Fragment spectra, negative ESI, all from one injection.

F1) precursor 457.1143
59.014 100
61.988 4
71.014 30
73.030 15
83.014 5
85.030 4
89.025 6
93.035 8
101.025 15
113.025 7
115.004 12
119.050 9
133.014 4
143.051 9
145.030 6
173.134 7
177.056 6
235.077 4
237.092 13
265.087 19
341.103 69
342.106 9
Best ion formula, uncertain: C23H21O10-. Energy setting: 27.5.
Fragment ions: m/z 59.014 C2H3O2-; m/z 71.014 C3H3O2-; m/z 73.030 C3H5O2-; m/z 83.014 C4H3O2-; m/z 89.025 C3H5O3-; m/z 93.035 C6H5O-; m/z 101.025 C4H5O3-; m/z 113.025 C5H5O3-; m/z 115.004 C4H3O4-; m/z 119.050 C8H7O-; m/z 143.051 C10H7O-; m/z 145.030 C9H5O2-; m/z 177.056 C10H9O3-; m/z 235.077 C16H11O2-; m/z 237.092 C16H13O2-; m/z 265.087 C17H13O3-; m/z 341.103 C19H17O6-

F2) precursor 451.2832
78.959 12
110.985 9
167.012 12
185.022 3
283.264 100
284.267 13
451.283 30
[M-H]- of C22H45O7P; probably CCCCCCCCCCCCCCCCCC(=O)OCC(O)COP(=O)(O)OC or a near isomer. Energy setting: 27.5.
Structure candidates for C22H45O7P [M-H]-, most likely first: CCCCCCCCCCCCCCCCCC(=O)OCC(O)COP(=O)(O)OC, p=72%; CCCCCCCCCCCCCCCCCC(=O)OC(CO)COP(=O)(O)OC (in silico), p=3%; not listed, p=25%
Fragment ions: m/z 78.959 O3P-; m/z 110.985 CH4O4P-; m/z 167.012 C4H8O5P-; m/z 283.264 C18H35O2-; m/z 451.283 precursor

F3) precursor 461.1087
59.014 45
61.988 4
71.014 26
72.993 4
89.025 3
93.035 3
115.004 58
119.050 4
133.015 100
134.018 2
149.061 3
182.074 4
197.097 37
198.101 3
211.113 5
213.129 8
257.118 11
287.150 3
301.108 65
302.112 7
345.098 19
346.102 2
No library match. Formula: undetermined. Low-mass fragments fit 115.004 C4H3O4-, 71.014 C3H3O2-, 59.014 C2H3O2-. Energy setting: 27.5.

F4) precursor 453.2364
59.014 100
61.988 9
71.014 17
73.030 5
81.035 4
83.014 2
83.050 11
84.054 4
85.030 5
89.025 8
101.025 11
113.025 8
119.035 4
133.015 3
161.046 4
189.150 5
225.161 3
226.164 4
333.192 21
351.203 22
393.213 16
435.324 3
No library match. Formula: undetermined. Low-mass fragments fit 113.025 C5H5O3-, 101.025 C4H5O3-, 89.025 C3H5O3-, 85.030 C4H5O2-, 83.050 C5H7O-, 71.014 C3H3O2-, 59.014 C2H3O2-. Energy setting: 27.5.

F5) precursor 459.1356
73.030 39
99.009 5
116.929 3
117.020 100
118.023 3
Best ion formula, uncertain: C16H27O15-. Energy setting: 27.5.
Fragment ions: m/z 73.030 C3H5O2-; m/z 99.009 C4H3O3-; m/z 117.020 C4H5O4-

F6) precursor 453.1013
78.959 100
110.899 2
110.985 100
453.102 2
Likely formula C13H27O15P ([M-H]-, ion C13H26O15P-). Energy setting: 27.5.
Fragment ions: m/z 78.959 O3P-; m/z 110.985 CH4O4P-; m/z 453.102 precursor

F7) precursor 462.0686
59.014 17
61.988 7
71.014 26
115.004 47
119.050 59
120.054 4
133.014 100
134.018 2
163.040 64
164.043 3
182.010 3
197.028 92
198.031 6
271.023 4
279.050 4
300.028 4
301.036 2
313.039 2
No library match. Tentative formulas, best first: C12H22N3O12P2- (score 0.24, explains 96%). Low-mass fragments fit 115.004 C4H3O4-, 71.014 C3H3O2-, 59.014 C2H3O2-. Energy setting: 27.5.

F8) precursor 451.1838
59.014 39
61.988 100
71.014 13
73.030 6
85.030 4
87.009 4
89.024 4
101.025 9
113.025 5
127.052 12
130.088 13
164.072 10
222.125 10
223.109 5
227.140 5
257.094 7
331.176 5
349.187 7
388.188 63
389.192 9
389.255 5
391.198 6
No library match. Tentative formulas, best first: C20H27N4O8- (score 0.20, explains 93%). Low-mass fragments fit 130.088 C6H12NO2-, 127.052 C5H7N2O2-, 101.025 C4H5O3-, 73.030 C3H5O2-, 71.014 C3H3O2-, 59.014 C2H3O2-. Energy setting: 27.5.

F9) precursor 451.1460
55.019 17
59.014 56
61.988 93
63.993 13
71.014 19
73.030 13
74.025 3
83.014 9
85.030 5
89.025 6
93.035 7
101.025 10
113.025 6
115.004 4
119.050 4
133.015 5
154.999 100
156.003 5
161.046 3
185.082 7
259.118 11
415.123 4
Best ion formula, uncertain: C18H27O13-. Energy setting: 27.5.
Fragment ions: m/z 55.019 C3H3O-; m/z 59.014 C2H3O2-; m/z 71.014 C3H3O2-; m/z 73.030 C3H5O2-; m/z 83.014 C4H3O2-; m/z 85.030 C4H5O2-; m/z 89.025 C3H5O3-; m/z 93.035 C6H5O-; m/z 101.025 C4H5O3-; m/z 113.025 C5H5O3-; m/z 119.050 C8H7O-; m/z 133.015 C4H5O5-; m/z 185.082 C9H13O4-; m/z 259.118 C12H19O6-; m/z 415.123 C18H23O11-

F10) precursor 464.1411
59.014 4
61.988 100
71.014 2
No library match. Tentative formulas, best first: C18H26NO13- (score 0.80, explains 93%). Energy setting: 27.5.

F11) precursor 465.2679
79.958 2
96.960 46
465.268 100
Best ion formula, uncertain: C26H41O5S-. Energy setting: 27.5.
Structure candidates for C26H42O5S [M-H]-, most likely first: CC1=CCC2C(C)(C)CCCC2(C)C1C(C)C(OS(=O)(=O)O)C(C)CCCc1ccoc1, p=43%; not listed, p=57%
Fragment ions: m/z 96.960 HO4S-; m/z 465.268 precursor

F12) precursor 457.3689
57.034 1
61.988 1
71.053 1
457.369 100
Best ion formula, uncertain: C30H49O3-. Energy setting: 27.5.

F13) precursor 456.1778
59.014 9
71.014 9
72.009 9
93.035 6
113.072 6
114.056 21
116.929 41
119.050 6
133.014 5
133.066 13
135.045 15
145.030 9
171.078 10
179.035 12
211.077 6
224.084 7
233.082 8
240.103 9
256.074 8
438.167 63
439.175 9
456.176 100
Best ion formula, uncertain: C23H26N3O7-. Energy setting: 27.5.
Fragment ions: m/z 59.014 C2H3O2-; m/z 71.014 C3H3O2-; m/z 72.009 C2H2NO2-; m/z 93.035 C6H5O-; m/z 113.072 C5H9N2O-; m/z 114.056 C5H8NO2-; m/z 119.050 C8H7O-; m/z 133.014 C4H5O5-; m/z 133.066 C9H9O-; m/z 135.045 C8H7O2-; m/z 145.030 C9H5O2-; m/z 171.078 C7H11N2O3-; m/z 179.035 C9H7O4-; m/z 211.077 C14H11O2-; m/z 224.084 C13H10N3O-; m/z 233.082 C13H13O4-; m/z 240.103 C15H14NO2-; m/z 256.074 C13H10N3O3-; m/z 438.167 C23H24N3O6-; m/z 439.175 C23H25N3O6-•; m/z 456.176 precursor

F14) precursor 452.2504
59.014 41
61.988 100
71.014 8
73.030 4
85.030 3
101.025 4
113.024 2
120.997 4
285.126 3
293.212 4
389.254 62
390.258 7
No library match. Formula: undetermined. Low-mass fragments fit 71.014 C3H3O2-, 59.014 C2H3O2-. Energy setting: 27.5.

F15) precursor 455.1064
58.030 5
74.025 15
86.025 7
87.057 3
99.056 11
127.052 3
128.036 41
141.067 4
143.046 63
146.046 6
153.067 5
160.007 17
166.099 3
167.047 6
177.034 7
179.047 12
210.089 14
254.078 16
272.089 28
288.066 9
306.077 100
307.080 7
Best ion formula, uncertain: C18H23N4O6S2-. Energy setting: 27.5.
Structure candidates for C18H24N4O6S2 [M-H]-, most likely first: NC(CCC(=O)NC(CSC(=S)NCc1ccccc1)C(=O)NCC(=O)O)C(=O)O, p=22%; not listed, p=78%
Fragment ions: m/z 58.030 C2H4NO-; m/z 74.025 C2H4NO2-; m/z 86.025 C3H4NO2-; m/z 99.056 C4H7N2O-; m/z 128.036 C5H6NO3-; m/z 143.046 C5H7N2O3-; m/z 146.046 C5H8NO4-; m/z 153.067 C7H9N2O2-; m/z 160.007 C5H6NO3S-; m/z 167.047 C7H7N2O3-; m/z 177.034 C5H9N2O3S-; m/z 179.047 C8H7N2O3-; m/z 210.089 C9H12N3O3-; m/z 288.066 C10H14N3O5S-; m/z 306.077 C10H16N3O6S-

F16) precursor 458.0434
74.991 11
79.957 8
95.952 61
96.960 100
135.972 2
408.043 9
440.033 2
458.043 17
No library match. Tentative formulas, best first: C17H17ClN3O8S- (score 0.15, explains 97%). Energy setting: 27.5.

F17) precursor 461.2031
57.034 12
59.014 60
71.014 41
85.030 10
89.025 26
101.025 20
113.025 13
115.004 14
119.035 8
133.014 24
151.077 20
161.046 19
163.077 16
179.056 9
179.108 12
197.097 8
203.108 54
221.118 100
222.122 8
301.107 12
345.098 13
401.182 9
Likely formula C19H30O9 ([M+CH3COO]-, ion C21H33O11-). Energy setting: 27.5.
Fragment ions: m/z 57.034 C3H5O-; m/z 59.014 C2H3O2-; m/z 71.014 C3H3O2-; m/z 85.030 C4H5O2-; m/z 89.025 C3H5O3-; m/z 101.025 C4H5O3-; m/z 113.025 C5H5O3-; m/z 115.004 C4H3O4-; m/z 119.035 C4H7O4-; m/z 133.014 C4H5O5-; m/z 151.077 C9H11O2-; m/z 161.046 C6H9O5-; m/z 163.077 C10H11O2-; m/z 179.056 C6H11O6-; m/z 179.108 C11H15O2-; m/z 197.097 C14H13O-; m/z 203.108 C13H15O2-; m/z 221.118 C13H17O3-; m/z 345.098 C18H17O7-; m/z 401.182 C19H29O9-

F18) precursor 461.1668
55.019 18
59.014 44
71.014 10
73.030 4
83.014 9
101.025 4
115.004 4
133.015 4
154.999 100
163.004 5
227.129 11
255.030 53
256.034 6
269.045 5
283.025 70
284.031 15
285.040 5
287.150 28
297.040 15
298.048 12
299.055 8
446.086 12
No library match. Tentative formulas, best first: C21H25N4O8- (score 0.26, explains 96%). Low-mass fragments fit 83.014 C4H3O2-, 71.014 C3H3O2-, 59.014 C2H3O2-, 55.019 C3H3O-. Energy setting: 27.5.

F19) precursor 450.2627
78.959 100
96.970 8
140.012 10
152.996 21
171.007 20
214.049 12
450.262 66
Probably LPE 16:1, C21H42NO7P, as [M-H]-. Energy setting: 27.5.
Fragment ions: m/z 78.959 O3P-; m/z 96.970 H2O4P-; m/z 140.012 C2H7NO4P-; m/z 152.996 C3H6O5P-; m/z 171.007 C3H8O6P-; m/z 214.049 C5H13NO6P-; m/z 450.262 precursor

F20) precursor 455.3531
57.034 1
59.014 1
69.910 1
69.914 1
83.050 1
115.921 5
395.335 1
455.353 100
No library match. Formula: undetermined. Low-mass fragments fit 59.014 C2H3O2-, 57.034 C3H5O-. Energy setting: 27.5.

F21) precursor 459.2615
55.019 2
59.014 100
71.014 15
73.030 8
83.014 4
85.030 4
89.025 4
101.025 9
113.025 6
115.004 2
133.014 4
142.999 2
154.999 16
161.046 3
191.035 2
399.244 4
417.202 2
Likely formula C23H40O9 ([M-H]-, ion C23H39O9-). Energy setting: 27.5.
Fragment ions: m/z 59.014 C2H3O2-; m/z 71.014 C3H3O2-; m/z 73.030 C3H5O2-; m/z 83.014 C4H3O2-; m/z 85.030 C4H5O2-; m/z 101.025 C4H5O3-; m/z 113.025 C5H5O3-; m/z 133.014 C4H5O5-

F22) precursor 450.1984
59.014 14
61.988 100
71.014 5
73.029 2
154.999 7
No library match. Tentative formulas, best first: C19H32NO11- (score 0.90, explains 94%). If C19H32NO11-: main product ions: 71.014 C3H3O2-, 59.014 C2H3O2-. Energy setting: 27.5.

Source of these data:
Organism listed for the study: Carica papaya
Instrument: Q Exactive
Study: Reference metabolome of Carica papaya, several tissues, redundant spectra removed
